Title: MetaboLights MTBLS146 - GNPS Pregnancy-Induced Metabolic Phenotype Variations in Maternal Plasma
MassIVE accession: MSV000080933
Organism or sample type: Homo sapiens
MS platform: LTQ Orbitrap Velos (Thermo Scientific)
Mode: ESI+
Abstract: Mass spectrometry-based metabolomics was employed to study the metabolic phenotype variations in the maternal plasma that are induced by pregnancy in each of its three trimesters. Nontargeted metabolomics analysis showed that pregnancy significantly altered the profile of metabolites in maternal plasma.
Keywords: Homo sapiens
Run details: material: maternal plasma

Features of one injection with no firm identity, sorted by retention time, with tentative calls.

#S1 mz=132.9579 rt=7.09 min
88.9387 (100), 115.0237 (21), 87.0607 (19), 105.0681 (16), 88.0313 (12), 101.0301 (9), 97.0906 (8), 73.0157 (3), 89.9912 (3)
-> Reads as inorganic or metal-containing ion. This scan alone may not settle the call. Confidence 0.77.

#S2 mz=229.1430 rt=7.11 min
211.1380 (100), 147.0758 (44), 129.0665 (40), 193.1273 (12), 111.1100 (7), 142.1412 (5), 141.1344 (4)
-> Ion formula probably C12H21O4+. This scan alone may not settle the call. Some main peaks are unassigned, so the spectrum may be mixed.

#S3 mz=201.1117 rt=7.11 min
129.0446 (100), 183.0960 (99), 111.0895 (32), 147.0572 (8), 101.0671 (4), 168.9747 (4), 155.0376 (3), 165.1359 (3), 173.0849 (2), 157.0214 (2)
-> Ion formula probably C10H17O4+. This scan alone may not settle the call. Some main peaks are unassigned, so the spectrum may be mixed.
